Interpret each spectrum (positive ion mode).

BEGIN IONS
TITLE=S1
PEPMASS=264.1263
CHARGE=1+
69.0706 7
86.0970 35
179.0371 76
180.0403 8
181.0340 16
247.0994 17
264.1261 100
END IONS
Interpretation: Likely Didesethyl Chloroquine, CC(CCCN)Nc1ccnc2cc(Cl)ccc12 (C14H18ClN3, [M+H]+). Likely class: Quinolines and derivatives. Observed at 1.3 min.
Possible structures for C14H18ClN3 [M+H]+ (probability): Didesethyl Chloroquine, CC(CCCN)Nc1ccnc2cc(Cl)ccc12, p=0.84; something else, p=0.16
Annotated peaks: 264.1261 C14H19ClN3+ (precursor); 247.0994 C14H16ClN2+ (NH3 lost); 179.0371 C9H8ClN2+ (piece *Nc1ccnc2cc(Cl)ccc12); 86.0970 C5H12N+ (piece *C(C)CCCN); 69.0706 C5H9+

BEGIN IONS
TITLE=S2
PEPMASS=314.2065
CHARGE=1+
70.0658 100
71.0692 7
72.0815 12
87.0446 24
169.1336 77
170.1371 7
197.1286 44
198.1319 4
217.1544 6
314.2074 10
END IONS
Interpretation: [M+H]+ of C15H27N3O4; probably Pro-Val-Val, CC(C)C(NC(=O)C(NC(=O)C1CCCN1)C(C)C)C(=O)O or a near isomer. Likely class: Polypeptides. Observed at 1.3 min.
Possible structures for C15H27N3O4 [M+H]+ (probability): Pro-Val-Val, CC(C)C(NC(=O)C(NC(=O)C1CCCN1)C(C)C)C(=O)O, p=0.75; something else, p=0.25
Annotated peaks: 314.2074 C15H28N3O4+ (precursor); 217.1544 C10H21N2O3+ (C5H7NO lost); 197.1286 C10H17N2O2+; 169.1336 C9H17N2O+; 87.0446 C4H7O2+; 72.0815 C4H10N+; 70.0658 C4H8N+

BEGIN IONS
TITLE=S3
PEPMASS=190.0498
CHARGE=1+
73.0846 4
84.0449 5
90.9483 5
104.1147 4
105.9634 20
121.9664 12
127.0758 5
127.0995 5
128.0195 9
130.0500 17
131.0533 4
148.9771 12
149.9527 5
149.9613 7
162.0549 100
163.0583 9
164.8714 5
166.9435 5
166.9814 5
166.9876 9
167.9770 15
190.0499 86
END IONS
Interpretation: Likely Kynurenic acid, O=C(O)c1cc(=O)c2ccccc2[nH]1 (C10H7NO3, [M+H]+). Likely class: Quinolines and derivatives. Observed at 1.5 min.
Possible structures for C10H7NO3 [M+H]+ (probability): Kynurenic acid, O=C(O)c1cc(=O)c2ccccc2[nH]1, p=0.79; something else, p=0.21
Annotated peaks: 190.0499 C10H8NO3+ (precursor); 162.0549 C9H8NO2+ (CO lost)

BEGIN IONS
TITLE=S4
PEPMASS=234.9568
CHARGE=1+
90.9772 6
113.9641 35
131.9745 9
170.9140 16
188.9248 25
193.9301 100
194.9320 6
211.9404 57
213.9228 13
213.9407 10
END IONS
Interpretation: Reads as inorganic or metal-containing ion. Observed at 1.6 min.

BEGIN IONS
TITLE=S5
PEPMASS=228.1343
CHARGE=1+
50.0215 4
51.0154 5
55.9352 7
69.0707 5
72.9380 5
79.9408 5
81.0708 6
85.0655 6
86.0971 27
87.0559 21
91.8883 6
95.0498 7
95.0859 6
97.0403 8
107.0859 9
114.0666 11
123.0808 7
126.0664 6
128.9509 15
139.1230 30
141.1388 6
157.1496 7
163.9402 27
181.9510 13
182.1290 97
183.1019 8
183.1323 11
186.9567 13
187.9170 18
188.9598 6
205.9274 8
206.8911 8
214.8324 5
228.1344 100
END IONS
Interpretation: Ion C10H18N3O3+, likely [M+H]+ of C10H17N3O3; structure open. Likely class: Carboxylic acids and derivatives. Observed at 1.6 min.
Annotated peaks: 228.1344 C10H18N3O3+ (precursor); 182.1290 C9H16N3O+ (CH2O2 lost); 141.1388 C8H17N2+ (C2HNO3 lost); 139.1230 C8H15N2+ (C2H3NO3 lost); 126.0664 C5H8N3O+; 123.0808 C8H11O+; 114.0666 C4H8N3O+; 107.0859 C8H11+; 97.0403 C4H5N2O+; 95.0859 C7H11+; 95.0498 C6H7O+; 87.0559 C3H7N2O+; 86.0971 C5H12N+; 85.0655 C5H9O+; 81.0708 C6H9+; 69.0707 C5H9+

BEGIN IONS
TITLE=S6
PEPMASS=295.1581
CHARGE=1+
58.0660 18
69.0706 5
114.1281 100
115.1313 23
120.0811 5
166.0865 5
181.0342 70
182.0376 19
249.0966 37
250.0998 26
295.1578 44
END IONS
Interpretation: Neutral losses: C2H7N to 250.0998. Fragments with one fitting formula: 114.1281 C7H16N+. Observed at 1.8 min.

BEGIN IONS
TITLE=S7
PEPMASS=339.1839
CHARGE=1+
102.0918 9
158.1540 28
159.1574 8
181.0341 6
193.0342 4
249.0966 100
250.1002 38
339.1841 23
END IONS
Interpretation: Fragments with one fitting formula: 158.1540 C9H20NO+, 102.0918 C5H12NO+. Observed at 1.9 min.

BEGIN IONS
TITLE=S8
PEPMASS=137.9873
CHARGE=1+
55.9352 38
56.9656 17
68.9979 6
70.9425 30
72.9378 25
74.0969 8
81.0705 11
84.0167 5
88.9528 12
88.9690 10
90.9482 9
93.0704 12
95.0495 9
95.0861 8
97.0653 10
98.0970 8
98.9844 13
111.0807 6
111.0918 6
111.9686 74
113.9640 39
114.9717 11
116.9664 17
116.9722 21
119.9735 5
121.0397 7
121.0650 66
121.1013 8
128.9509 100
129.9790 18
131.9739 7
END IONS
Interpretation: Reads as inorganic or metal-containing ion. Observed at 1.9 min.

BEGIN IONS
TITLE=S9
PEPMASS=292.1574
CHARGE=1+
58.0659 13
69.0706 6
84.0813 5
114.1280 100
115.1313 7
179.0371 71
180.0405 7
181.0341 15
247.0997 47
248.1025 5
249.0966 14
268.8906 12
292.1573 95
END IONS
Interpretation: Likely Desethylchloroquine, CCNCCCC(C)Nc1ccnc2cc(Cl)ccc12 (C16H22ClN3, [M+H]+). Observed at 1.9 min.
Possible structures for C16H22ClN3 [M+H]+ (probability): Desethylchloroquine, CCNCCCC(C)Nc1ccnc2cc(Cl)ccc12, p=0.76; CC(CCCN(C)C)Nc1ccnc2cc(Cl)ccc12, p=0.03; something else, p=0.21
Annotated peaks: 292.1573 C16H23ClN3+ (precursor); 247.0997 C14H16ClN2+ (C2H7N lost); 179.0371 C9H8ClN2+ (piece *Nc1ccnc2cc(Cl)ccc12); 114.1280 C7H16N+ (piece *C(C)CCCNCC); 84.0813 C5H10N+; 69.0706 C5H9+; 58.0659 C3H8N+

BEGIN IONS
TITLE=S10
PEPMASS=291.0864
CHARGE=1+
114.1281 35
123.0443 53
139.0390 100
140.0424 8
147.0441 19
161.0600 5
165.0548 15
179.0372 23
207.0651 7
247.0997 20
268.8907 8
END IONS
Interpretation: Likely epicatechin, Oc1cc(O)c2c(c1)OC(c1ccc(O)c(O)c1)C(O)C2 (C15H14O6, [M+H]+). Likely class: Flavonoids. Observed at 2.0 min.
Possible structures for C15H14O6 [M+H]+ (probability): epicatechin, Oc1cc(O)c2c(c1)OC(c1ccc(O)c(O)c1)C(O)C2, p=0.79; something else, p=0.21
Annotated peaks: 207.0651 C11H11O4+ (C4H4O2 lost); 165.0548 C9H9O3+; 161.0600 C10H9O2+; 147.0441 C9H7O2+; 139.0390 C7H7O3+; 123.0443 C7H7O2+

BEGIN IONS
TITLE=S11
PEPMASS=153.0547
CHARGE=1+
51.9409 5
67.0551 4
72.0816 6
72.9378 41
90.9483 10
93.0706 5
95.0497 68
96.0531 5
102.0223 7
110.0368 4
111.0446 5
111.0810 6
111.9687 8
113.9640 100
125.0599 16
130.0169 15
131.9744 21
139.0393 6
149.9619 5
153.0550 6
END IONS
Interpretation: Ion C8H9O3+, likely [M+H]+ of C8H8O3; structure open. Some main peaks are unassigned, so the spectrum may be mixed. Observed at 2.1 min.

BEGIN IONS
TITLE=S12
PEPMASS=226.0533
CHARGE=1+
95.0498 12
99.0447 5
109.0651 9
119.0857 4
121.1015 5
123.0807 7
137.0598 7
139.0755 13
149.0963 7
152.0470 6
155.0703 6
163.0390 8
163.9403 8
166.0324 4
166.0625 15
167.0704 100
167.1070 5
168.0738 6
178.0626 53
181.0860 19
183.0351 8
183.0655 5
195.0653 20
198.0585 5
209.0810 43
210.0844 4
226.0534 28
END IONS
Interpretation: Fragments with one fitting formula: 123.0807 C8H11O+, 109.0651 C7H9O+, 95.0498 C6H7O+. Observed at 2.2 min.

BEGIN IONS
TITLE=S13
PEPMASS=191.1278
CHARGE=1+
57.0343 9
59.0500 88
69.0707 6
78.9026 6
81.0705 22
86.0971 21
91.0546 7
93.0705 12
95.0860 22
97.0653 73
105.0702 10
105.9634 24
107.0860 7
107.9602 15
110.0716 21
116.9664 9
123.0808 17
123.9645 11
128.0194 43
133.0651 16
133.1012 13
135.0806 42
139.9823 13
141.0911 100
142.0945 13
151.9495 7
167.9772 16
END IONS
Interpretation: Fragments with one fitting formula: 110.0716 C5H8N3+, 86.0971 C5H12N+. Possible markers: 110.0716 (histidine immonium), 86.0971 (leucine or isoleucine immonium). Observed at 2.2 min.

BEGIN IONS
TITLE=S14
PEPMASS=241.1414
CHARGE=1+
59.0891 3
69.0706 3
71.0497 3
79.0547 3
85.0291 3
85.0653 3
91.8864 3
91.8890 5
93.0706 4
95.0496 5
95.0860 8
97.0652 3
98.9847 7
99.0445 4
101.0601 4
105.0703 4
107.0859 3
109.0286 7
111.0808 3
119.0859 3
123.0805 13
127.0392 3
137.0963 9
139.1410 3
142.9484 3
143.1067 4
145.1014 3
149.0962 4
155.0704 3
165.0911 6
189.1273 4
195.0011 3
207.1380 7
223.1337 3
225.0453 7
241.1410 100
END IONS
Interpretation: Fragments with one fitting formula: 143.1067 C8H15O2+, 101.0601 C5H9O2+, 85.0653 C5H9O+, 71.0497 C4H7O+. Observed at 2.3 min.

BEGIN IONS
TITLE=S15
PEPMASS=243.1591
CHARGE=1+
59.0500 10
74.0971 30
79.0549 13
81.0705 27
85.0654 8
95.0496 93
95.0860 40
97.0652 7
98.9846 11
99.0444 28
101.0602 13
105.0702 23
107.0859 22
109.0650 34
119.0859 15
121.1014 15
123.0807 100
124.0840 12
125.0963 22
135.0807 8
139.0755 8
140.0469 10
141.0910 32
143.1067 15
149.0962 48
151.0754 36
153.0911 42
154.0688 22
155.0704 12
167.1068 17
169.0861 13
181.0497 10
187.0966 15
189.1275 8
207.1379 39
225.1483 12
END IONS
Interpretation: Ion C13H23O4+, likely [M+H]+ of C13H22O4; structure open. Observed at 2.4 min.
Annotated peaks: 225.1483 C13H21O3+ (H2O lost); 207.1379 C13H19O2+ (2 H2O lost); 189.1275 C13H17O+ (3 H2O lost); 187.0966 C9H15O4+ (C4H8 lost); 169.0861 C9H13O3+ (C4H10O lost); 167.1068 C10H15O2+ (C3H8O2 lost); 155.0704 C8H11O3+ (C5H12O lost); 153.0911 C9H13O2+ (C4H10O2 lost); 149.0962 C10H13O+ (C3H10O3 lost); 143.1067 C8H15O2+; 141.0910 C8H13O2+; 140.0469 C7H8O3+•; 139.0755 C8H11O2+; 125.0963 C8H13O+; 123.0807 C8H11O+; 121.1014 C9H13+; 119.0859 C9H11+; 109.0650 C7H9O+; 107.0859 C8H11+; 105.0702 C8H9+; 101.0602 C5H9O2+; 99.0444 C5H7O2+; 97.0652 C6H9O+; 95.0860 C7H11+; 95.0496 C6H7O+; 85.0654 C5H9O+; 81.0705 C6H9+; 79.0549 C6H7+; 59.0500 C3H7O+

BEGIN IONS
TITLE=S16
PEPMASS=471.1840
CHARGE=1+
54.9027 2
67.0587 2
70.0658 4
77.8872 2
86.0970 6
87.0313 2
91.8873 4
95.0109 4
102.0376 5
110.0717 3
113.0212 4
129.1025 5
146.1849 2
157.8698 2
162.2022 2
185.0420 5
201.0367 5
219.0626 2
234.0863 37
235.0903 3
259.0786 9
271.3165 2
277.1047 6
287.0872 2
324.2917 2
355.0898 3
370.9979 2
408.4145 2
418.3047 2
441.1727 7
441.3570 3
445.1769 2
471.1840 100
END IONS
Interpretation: Fragments with one fitting formula: 129.1025 C6H13N2O+, 110.0717 C5H8N3+, 86.0970 C5H12N+. Possible markers: 86.0970 (leucine or isoleucine immonium). Observed at 2.4 min.

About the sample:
Species: Homo sapiens
Instrument: Q Exactive
Study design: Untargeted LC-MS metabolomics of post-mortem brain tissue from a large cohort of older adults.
Material: brain tissue
Study: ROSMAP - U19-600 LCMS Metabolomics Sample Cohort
